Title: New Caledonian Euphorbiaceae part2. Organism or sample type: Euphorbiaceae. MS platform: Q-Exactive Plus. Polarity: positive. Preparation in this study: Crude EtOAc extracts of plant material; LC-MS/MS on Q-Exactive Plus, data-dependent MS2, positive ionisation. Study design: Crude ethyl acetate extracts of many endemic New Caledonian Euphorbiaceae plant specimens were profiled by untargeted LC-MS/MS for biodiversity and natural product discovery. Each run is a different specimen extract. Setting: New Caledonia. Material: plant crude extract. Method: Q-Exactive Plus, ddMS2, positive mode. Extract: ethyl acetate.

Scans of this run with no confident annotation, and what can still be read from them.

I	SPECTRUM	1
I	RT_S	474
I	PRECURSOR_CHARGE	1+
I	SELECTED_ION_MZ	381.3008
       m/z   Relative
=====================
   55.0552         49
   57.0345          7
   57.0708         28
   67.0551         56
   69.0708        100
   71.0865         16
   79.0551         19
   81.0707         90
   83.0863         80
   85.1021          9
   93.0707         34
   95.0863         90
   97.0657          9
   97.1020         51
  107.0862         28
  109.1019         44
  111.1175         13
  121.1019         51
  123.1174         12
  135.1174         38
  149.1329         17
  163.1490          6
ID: By mass alone: 163.1490 C12H19+, 149.1329 C11H17+, 135.1174 C10H15+, 123.1174 C9H15+, 121.1019 C9H13+, 111.1175 C8H15+, 109.1019 C8H13+, 107.0862 C8H11+, 97.1020 C7H13+, 95.0863 C7H11+, 93.0707 C7H9+.

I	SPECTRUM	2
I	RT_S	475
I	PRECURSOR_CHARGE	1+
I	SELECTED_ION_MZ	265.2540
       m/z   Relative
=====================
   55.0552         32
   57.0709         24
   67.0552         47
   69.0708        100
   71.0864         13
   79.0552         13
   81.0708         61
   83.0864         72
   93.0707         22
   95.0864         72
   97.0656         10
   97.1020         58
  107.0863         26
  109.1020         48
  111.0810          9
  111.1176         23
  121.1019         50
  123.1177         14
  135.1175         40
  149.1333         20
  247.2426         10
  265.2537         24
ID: By mass alone: 149.1333 C11H17+, 135.1175 C10H15+, 123.1177 C9H15+, 121.1019 C9H13+, 111.1176 C8H15+, 111.0810 C7H11O+, 109.1020 C8H13+, 107.0863 C8H11+.

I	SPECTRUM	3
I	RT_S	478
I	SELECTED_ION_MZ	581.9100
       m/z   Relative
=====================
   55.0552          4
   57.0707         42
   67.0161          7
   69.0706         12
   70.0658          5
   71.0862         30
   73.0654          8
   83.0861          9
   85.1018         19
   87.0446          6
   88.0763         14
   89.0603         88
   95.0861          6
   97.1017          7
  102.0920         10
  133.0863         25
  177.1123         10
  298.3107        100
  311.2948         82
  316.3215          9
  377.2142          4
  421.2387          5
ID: By mass alone: 133.0863 C6H13O3+, 102.0920 C5H12NO+, 97.1017 C7H13+, 95.0861 C7H11+, 89.0603 C4H9O2+, 88.0763 C4H10NO+, 87.0446 C4H7O2+, 85.1018 C6H13+, 83.0861 C6H11+, 73.0654 C4H9O+, 71.0862 C5H11+, 70.0658 C4H8N+, 69.0706 C5H9+. Commonly read as 133.0863 (polyethylene glycol unit), 89.0603 (polyethylene glycol unit), though other structures fit.

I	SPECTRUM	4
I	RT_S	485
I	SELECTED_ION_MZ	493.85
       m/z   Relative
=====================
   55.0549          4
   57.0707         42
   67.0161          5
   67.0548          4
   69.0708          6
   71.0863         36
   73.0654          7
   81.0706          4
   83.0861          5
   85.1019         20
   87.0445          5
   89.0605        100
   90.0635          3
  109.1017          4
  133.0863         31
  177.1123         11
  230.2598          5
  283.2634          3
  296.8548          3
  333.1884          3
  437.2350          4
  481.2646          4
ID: By mass alone: 133.0863 C6H13O3+, 89.0605 C4H9O2+, 85.1019 C6H13+, 73.0654 C4H9O+. Commonly read as 133.0863 (polyethylene glycol unit), 89.0605 (polyethylene glycol unit), though other structures fit.

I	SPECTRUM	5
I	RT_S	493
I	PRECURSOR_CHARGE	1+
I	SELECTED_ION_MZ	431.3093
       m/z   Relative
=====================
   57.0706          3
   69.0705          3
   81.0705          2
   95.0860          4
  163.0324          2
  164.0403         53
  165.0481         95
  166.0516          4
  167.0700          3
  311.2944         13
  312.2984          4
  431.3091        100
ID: No annotation.

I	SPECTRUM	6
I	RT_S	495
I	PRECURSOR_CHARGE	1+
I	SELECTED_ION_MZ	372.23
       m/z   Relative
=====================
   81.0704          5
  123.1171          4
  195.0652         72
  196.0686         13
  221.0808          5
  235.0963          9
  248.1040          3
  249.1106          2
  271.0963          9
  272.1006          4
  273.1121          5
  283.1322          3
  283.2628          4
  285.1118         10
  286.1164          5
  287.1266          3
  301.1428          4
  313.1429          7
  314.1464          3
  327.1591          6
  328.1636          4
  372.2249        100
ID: By mass alone: 123.1171 C9H15+, 81.0704 C6H9+.

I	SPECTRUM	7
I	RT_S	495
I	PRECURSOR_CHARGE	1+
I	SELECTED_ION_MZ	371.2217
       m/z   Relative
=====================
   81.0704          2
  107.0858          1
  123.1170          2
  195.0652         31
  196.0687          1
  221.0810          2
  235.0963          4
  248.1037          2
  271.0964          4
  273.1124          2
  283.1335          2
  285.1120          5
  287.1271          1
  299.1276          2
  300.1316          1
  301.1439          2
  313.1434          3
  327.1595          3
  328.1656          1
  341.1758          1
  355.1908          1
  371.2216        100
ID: By mass alone: 123.1170 C9H15+, 81.0704 C6H9+.

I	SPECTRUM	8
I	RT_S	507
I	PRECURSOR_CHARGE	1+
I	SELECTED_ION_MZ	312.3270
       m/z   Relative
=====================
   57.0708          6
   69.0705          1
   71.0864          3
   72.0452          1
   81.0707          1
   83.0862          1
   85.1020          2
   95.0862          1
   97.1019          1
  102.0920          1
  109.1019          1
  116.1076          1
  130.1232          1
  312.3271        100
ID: By mass alone: 130.1232 C7H16NO+, 116.1076 C6H14NO+, 109.1019 C8H13+, 102.0920 C5H12NO+, 97.1019 C7H13+, 95.0862 C7H11+, 83.0862 C6H11+, 69.0705 C5H9+.

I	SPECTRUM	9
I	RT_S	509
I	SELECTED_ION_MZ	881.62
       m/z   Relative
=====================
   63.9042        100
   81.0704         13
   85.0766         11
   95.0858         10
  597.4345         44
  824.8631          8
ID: By mass alone: 95.0858 C7H11+, 85.0766 C4H9N2+, 81.0704 C6H9+.

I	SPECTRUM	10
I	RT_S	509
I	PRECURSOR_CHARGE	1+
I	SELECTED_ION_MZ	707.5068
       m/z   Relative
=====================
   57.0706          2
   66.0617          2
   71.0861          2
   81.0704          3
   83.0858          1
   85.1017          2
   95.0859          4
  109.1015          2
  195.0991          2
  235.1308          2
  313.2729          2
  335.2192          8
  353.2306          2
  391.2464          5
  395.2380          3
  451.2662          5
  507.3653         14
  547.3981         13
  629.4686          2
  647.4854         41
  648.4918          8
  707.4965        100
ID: By mass alone: 109.1015 C8H13+, 95.0859 C7H11+, 81.0704 C6H9+, 57.0706 C4H9+.

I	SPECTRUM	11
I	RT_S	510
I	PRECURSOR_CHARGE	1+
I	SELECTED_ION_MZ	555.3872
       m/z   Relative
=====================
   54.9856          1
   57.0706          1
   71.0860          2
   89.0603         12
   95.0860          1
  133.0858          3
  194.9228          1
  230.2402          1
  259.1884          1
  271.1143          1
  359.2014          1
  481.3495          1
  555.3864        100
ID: By mass alone: 133.0858 C6H13O3+, 95.0860 C7H11+, 89.0603 C4H9O2+, 71.0860 C5H11+, 57.0706 C4H9+. Commonly read as 133.0858 (polyethylene glycol unit), 89.0603 (polyethylene glycol unit), though other structures fit.

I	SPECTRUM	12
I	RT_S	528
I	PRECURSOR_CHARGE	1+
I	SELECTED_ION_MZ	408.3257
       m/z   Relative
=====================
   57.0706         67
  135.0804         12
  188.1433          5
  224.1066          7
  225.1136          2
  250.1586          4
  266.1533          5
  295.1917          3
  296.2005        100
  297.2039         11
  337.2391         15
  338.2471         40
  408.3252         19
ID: By mass alone: 135.0804 C9H11O+, 57.0706 C4H9+.

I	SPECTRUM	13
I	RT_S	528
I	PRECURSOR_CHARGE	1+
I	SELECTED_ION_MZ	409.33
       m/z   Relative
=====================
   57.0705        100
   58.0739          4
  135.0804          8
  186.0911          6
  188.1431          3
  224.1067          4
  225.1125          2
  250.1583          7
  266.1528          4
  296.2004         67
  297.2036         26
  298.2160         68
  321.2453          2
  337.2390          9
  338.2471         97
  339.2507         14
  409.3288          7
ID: By mass alone: 135.0804 C9H11O+, 57.0705 C4H9+.

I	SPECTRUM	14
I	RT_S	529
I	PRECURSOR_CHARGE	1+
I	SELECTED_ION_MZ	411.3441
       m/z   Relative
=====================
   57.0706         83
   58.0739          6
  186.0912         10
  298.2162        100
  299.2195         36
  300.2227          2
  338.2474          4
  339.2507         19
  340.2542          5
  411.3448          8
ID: Likely formula C28H43NO ([M+H]+, ion C28H44NO+). The selected precursor is its M+1 isotope peak.

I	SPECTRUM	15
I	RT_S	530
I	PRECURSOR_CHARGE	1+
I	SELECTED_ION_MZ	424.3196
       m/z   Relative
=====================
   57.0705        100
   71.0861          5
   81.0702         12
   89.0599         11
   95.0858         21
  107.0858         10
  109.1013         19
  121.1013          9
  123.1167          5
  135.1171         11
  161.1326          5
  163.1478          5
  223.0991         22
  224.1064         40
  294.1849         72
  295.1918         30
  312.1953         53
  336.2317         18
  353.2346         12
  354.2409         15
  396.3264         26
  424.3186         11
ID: By mass alone: 135.1171 C10H15+, 121.1013 C9H13+, 109.1013 C8H13+, 107.0858 C8H11+, 95.0858 C7H11+, 89.0599 C4H9O2+, 81.0702 C6H9+, 57.0705 C4H9+.

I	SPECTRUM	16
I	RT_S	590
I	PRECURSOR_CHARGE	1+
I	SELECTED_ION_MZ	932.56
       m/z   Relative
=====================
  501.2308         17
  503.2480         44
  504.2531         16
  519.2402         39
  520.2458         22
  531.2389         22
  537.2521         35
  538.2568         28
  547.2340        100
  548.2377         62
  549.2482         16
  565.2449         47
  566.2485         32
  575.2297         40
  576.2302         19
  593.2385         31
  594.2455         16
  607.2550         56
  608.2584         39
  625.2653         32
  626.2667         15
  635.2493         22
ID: Unknown.

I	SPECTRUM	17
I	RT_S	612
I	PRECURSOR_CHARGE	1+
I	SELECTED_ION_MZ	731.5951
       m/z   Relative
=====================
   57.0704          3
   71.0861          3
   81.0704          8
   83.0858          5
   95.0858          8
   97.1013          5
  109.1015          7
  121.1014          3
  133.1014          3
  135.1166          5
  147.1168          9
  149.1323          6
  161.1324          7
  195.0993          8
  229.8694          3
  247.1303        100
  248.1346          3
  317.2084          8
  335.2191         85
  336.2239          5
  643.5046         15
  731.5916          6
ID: By mass alone: 161.1324 C12H17+, 149.1323 C11H17+, 147.1168 C11H15+, 135.1166 C10H15+, 109.1015 C8H13+, 95.0858 C7H11+, 83.0858 C6H11+, 81.0704 C6H9+.

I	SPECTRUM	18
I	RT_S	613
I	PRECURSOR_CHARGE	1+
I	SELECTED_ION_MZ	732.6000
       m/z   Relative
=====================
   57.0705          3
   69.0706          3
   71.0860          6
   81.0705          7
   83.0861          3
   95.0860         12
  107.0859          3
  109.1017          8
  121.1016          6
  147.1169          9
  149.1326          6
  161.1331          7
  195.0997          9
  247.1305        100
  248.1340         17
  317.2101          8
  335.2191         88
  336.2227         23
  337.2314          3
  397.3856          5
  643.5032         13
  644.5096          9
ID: By mass alone: 161.1331 C12H17+, 149.1326 C11H17+, 147.1169 C11H15+, 121.1016 C9H13+, 109.1017 C8H13+, 95.0860 C7H11+, 81.0705 C6H9+, 71.0860 C5H11+.

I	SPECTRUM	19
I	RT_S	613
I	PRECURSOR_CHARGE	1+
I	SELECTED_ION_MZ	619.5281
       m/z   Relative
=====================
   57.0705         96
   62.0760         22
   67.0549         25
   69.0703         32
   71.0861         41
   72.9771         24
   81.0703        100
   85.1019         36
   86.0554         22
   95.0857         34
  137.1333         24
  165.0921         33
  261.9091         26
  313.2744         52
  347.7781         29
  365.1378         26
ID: By mass alone: 137.1333 C10H17+, 95.0857 C7H11+, 85.1019 C6H13+, 81.0703 C6H9+, 71.0861 C5H11+, 69.0703 C5H9+, 67.0549 C5H7+, 57.0705 C4H9+.

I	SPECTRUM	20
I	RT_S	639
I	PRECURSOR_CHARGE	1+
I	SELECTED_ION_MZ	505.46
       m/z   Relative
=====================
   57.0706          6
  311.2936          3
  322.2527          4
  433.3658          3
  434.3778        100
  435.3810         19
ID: By mass alone: 57.0706 C4H9+.

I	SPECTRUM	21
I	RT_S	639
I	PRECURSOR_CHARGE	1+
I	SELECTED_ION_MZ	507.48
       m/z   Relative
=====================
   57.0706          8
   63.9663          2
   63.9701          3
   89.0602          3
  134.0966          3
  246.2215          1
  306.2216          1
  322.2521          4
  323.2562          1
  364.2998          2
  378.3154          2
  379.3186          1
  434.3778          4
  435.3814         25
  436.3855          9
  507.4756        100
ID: By mass alone: 134.0966 C9H12N+, 89.0602 C4H9O2+.

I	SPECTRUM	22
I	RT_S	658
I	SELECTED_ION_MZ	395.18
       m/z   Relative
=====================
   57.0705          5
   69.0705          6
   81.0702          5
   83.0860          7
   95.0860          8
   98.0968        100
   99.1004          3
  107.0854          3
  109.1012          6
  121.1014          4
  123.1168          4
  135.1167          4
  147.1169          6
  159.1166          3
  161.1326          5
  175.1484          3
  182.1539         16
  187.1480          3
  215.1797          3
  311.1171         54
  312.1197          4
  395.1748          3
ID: By mass alone: 147.1169 C11H15+, 109.1012 C8H13+, 98.0968 C6H12N+, 95.0860 C7H11+, 83.0860 C6H11+, 81.0702 C6H9+, 69.0705 C5H9+.
